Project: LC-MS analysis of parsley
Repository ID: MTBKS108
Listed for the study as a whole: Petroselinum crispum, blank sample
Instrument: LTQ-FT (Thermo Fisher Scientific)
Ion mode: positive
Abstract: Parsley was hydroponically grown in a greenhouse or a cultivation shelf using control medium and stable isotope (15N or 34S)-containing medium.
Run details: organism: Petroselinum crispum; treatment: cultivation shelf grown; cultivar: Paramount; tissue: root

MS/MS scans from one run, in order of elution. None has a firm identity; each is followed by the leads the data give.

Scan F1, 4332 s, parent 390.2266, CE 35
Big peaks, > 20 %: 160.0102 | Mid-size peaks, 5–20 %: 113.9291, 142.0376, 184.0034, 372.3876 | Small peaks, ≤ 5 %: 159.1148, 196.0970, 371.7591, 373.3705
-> Unknown.

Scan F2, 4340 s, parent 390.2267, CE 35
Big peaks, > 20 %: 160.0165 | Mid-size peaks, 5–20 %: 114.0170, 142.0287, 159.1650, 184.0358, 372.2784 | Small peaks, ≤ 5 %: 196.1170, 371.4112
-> No confident match or formula.

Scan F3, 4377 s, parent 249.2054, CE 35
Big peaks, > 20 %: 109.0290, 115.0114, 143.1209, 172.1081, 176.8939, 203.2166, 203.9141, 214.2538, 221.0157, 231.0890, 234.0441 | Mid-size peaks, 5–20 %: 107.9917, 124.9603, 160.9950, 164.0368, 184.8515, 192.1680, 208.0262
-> No confident match or formula.

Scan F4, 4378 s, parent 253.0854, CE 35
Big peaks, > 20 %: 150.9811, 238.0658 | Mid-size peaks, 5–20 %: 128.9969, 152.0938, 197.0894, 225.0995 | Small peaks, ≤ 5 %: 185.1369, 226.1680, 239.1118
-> Tentative formulas, best first: C11H14ClN4O+ 0.15.

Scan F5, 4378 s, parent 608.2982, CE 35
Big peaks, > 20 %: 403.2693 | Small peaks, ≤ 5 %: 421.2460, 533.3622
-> Tentative formulas, best first: C31H47NO9P+ 0.60. The first would be C31H46NO9P as [M+H]+.

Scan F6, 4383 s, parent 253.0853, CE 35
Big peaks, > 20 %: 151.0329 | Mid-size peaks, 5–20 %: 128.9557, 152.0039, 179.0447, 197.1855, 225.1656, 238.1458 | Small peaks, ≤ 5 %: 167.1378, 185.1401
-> Tentative formulas, best first: C8H17N2O5S+ 0.11.

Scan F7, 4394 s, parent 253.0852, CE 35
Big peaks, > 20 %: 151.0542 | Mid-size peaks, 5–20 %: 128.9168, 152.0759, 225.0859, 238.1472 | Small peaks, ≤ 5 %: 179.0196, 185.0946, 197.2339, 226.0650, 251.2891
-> Tentative formulas, best first: C16H13O3+ 0.20.

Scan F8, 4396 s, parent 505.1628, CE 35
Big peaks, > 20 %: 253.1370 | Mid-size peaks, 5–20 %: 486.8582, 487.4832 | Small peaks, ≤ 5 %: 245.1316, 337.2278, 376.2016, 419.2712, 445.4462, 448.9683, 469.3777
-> Tentative formulas, best first: C24H30F3KN2O2P+ 0.15.

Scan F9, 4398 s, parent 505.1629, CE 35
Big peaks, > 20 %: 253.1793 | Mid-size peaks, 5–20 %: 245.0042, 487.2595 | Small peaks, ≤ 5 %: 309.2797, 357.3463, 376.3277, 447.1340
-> Tentative formulas, best first: C24H29N2O8S+ 0.09.

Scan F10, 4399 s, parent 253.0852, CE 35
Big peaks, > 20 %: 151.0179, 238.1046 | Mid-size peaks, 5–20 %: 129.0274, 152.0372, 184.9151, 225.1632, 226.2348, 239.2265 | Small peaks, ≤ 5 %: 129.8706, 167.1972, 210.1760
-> Tentative formulas, best first: C16H13O3+ 0.12.

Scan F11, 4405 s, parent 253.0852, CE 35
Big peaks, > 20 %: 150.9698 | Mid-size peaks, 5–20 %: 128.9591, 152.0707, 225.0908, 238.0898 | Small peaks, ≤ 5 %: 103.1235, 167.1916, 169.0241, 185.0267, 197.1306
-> Tentative formulas, best first: C8H17N2O5S+ 0.30.

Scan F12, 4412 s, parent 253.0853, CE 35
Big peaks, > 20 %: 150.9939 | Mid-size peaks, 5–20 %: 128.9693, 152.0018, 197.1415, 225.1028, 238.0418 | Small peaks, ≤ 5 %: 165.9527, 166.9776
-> Tentative formulas, best first: C8H17N2O5S+ 0.10.

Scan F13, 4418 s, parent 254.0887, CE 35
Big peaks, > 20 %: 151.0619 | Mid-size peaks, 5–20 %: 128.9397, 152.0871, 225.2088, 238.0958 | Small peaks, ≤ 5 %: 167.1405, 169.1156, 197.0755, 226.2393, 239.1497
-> Unassigned.

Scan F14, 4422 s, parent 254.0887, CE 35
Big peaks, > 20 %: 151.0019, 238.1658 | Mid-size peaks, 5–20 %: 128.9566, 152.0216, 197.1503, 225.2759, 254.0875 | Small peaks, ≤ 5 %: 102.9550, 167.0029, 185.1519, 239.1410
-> No annotation.

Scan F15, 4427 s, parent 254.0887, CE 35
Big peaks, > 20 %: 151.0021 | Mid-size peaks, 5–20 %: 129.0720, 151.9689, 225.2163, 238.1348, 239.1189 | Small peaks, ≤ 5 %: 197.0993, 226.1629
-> No confident match or formula.

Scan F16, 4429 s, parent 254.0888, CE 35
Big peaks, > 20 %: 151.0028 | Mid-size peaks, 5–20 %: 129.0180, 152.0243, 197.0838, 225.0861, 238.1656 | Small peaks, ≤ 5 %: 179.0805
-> Unassigned.

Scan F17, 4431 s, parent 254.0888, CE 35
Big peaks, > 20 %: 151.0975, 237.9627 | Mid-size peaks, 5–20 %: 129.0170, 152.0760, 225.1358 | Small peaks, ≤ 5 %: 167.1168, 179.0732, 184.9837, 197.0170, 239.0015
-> Unassigned.

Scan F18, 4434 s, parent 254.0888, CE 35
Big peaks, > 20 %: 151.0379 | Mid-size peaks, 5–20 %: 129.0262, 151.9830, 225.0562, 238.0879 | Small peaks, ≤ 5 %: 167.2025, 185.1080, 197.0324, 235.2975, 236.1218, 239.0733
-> Unknown.

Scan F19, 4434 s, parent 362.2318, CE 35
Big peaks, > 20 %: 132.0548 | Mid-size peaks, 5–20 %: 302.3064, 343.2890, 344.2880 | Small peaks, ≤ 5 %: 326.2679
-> Ion formula probably C21H32NO4+. Much of the strong signal is not assigned to this ion.
